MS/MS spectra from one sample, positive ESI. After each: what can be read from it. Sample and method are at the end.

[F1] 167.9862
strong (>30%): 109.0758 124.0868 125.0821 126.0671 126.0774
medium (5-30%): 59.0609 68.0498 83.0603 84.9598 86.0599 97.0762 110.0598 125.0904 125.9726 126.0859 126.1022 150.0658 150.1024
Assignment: No confident match or formula. Observed at 9.2 min.

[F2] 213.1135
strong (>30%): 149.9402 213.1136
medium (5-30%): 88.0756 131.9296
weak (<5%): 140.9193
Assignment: Likely inorganic or metal-containing ion. A better scan would help confirm this. Observed at 9.3 min.

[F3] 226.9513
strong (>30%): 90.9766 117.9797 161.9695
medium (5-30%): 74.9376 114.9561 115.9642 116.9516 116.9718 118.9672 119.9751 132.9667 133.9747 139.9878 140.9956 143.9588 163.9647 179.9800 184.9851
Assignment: Likely inorganic or metal-containing ion. Observed at 9.3 min.

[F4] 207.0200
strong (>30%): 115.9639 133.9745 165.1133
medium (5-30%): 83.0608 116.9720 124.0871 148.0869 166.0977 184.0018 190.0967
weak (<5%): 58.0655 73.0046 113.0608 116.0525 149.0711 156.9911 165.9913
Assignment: No annotation. Observed at 9.3 min.

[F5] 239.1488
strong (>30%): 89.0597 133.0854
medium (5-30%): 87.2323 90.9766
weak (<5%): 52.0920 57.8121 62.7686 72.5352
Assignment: Likely pentaethylene glycol, OCCOCCOCCOCCOCCO (C10H22O6, [M+H]+). Class: Organooxygen compounds. Observed at 9.3 min.
Candidates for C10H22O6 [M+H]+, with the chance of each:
- pentaethylene glycol, OCCOCCOCCOCCOCCO (89%)
- other (11%)
Peak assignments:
- 89.0597 = C4H9O2+ from *CCOCCO
- 133.0854 = C6H13O3+ from *CCOCCOCCO

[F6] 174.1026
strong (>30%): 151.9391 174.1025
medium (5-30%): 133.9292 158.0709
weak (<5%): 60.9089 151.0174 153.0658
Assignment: Unknown. Observed at 9.3 min.

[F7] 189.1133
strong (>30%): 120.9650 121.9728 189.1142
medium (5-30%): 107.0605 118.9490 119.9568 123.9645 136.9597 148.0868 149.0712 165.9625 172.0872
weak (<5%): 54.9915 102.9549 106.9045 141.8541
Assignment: Likely inorganic or metal-containing ion. Observed at 9.3 min.

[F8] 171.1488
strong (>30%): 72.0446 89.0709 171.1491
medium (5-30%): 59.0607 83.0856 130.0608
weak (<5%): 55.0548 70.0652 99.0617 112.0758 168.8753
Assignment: Ion C9H19N2O+, likely [M+H]+ of C9H18N2O; structure open. Observed at 9.4 min.
Candidates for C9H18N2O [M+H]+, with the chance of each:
- 3-Cyclohexyl-1,1-dimethylurea, CN(C)C(=O)NC1CCCCC1 (28%)
- other (72%)
Peak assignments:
- 55.0548 = C4H7+
- 59.0607 = C2H7N2+
- 70.0652 = C4H8N+
- 72.0446 = C3H6NO+
- 83.0856 = C6H11+
- 89.0709 = C3H9N2O+
- 171.1491 = C9H19N2O+ precursor

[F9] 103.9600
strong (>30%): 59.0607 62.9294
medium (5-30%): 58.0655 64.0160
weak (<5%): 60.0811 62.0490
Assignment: No confident match or formula. Observed at 9.4 min.

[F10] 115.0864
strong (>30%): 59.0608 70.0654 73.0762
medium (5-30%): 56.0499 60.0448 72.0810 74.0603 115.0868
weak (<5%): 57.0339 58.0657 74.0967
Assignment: Ion C5H11N2O+, likely [M+H]+ of C5H10N2O; structure open. Observed at 9.4 min.
Candidates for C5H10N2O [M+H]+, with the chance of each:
- N-ethanimidoyl-N-methylacetamide, CC(=N)N(C)C(C)=O (10%)
- other (90%)
Peak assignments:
- 56.0499 = C3H6N+
- 59.0608 = C2H7N2+
- 60.0448 = C2H6NO+
- 70.0654 = C4H8N+
- 72.0810 = C4H10N+
- 73.0762 = C3H9N2+
- 74.0603 = C3H8NO+
- 115.0868 = C5H11N2O+ precursor

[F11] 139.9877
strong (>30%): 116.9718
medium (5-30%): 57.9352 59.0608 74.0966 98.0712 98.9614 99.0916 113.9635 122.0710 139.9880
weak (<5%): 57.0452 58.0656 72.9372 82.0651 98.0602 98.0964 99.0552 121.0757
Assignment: Probably not a sample metabolite as such: nickel adduct ion, NiC4H6N2+. Observed at 9.4 min.

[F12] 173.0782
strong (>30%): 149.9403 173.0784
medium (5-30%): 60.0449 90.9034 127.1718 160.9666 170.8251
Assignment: Likely inorganic or metal-containing ion. A better scan would help confirm this. Observed at 9.4 min.

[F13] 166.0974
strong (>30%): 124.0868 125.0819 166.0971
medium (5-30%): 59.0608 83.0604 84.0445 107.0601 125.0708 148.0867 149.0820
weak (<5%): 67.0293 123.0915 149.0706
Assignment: Ion C8H12N3O+, likely [M+H]+ of C8H11N3O; structure open. Observed at 9.4 min.
Candidates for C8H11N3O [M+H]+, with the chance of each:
- N-(2,5-dimethylpyrimidin-4-yl)acetamide, CC(=O)Nc1nc(C)ncc1C (in silico) (9%)
- CC(=O)Nc1cnc(C)nc1C (in silico) (4%)
- CC(=O)Nc1nc(C)cnc1C (in silico) (4%)
- other (83%)
Peak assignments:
- 59.0608 = C2H7N2+
- 83.0604 = C4H7N2+
- 84.0445 = C4H6NO+
- 107.0601 = C6H7N2+
- 124.0868 = C6H10N3+
- 125.0708 = C6H9N2O+
- 148.0867 = C8H10N3+
- 149.0706 = C8H9N2O+
- 166.0971 = C8H12N3O+ precursor

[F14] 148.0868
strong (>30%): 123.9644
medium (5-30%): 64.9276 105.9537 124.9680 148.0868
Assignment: Ion formula probably C8H10N3+. The call may need more than this one scan. Some main peaks are unassigned, so the spectrum may be mixed. Observed at 9.5 min.

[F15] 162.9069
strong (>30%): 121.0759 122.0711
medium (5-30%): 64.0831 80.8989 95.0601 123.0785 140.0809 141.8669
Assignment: Unassigned. Observed at 9.5 min.

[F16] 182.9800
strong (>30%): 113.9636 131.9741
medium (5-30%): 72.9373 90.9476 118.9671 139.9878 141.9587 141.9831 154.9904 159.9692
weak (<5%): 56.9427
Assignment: Likely inorganic or metal-containing ion. Observed at 9.5 min.

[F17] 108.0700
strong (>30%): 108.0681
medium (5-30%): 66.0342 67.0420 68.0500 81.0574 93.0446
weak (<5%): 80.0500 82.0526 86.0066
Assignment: Unknown. Observed at 9.7 min.

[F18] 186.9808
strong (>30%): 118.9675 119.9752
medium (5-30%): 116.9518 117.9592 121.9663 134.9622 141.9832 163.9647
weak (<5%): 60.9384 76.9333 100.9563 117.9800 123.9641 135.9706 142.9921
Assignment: Likely inorganic or metal-containing ion. Observed at 9.7 min.

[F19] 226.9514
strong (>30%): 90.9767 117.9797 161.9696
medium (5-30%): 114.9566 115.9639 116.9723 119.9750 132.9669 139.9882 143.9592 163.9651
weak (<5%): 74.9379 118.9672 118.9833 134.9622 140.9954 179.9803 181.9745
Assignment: Likely inorganic or metal-containing ion. Observed at 9.8 min.

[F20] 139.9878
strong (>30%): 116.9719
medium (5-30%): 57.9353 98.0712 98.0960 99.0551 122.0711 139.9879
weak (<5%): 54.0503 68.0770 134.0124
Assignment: Likely inorganic or metal-containing ion. Observed at 9.9 min.

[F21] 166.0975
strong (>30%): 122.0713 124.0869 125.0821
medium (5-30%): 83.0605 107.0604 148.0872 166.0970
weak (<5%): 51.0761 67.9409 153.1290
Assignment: Ion C8H12N3O+, likely [M+H]+ of C8H11N3O; structure open. Observed at 9.9 min.
Candidates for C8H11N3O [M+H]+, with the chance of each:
- N-[(2-methylpyrimidin-4-yl)methyl]acetamide, CC(=O)NCc1ccnc(C)n1 (5%)
- CC(=O)Cc1cnc(C)nc1N (in silico) (5%)
- Cc1ncc(CCC=O)c(N)n1 (in silico) (3%)
- other (87%)
Peak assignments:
- 83.0605 = C4H7N2+
- 107.0604 = C6H7N2+
- 122.0713 = C6H8N3+
- 124.0869 = C6H10N3+
- 148.0872 = C8H10N3+
- 166.0970 = C8H12N3O+ precursor

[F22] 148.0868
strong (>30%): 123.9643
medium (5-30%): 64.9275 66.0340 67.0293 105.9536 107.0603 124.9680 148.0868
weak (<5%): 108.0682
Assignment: Ion formula probably C8H10N3+. Some main peaks are unassigned, so the spectrum may be mixed. Observed at 10.0 min.

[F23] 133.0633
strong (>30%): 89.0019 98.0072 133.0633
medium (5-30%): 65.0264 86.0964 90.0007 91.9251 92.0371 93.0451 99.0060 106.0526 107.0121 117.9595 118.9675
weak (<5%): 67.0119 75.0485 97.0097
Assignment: Not annotated. Observed at 10.0 min.

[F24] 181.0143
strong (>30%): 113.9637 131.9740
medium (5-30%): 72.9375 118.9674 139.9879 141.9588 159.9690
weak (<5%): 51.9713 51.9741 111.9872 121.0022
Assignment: Likely inorganic or metal-containing ion. Observed at 10.0 min.

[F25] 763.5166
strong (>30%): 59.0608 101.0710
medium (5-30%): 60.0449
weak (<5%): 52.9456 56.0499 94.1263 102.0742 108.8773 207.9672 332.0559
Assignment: Unknown. Observed at 10.2 min.

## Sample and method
Instrument: Q Exactive
Run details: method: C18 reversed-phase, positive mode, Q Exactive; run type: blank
Data set: SEED - - part 1 Jan 2018
Keywords: SEED, Human
Accession: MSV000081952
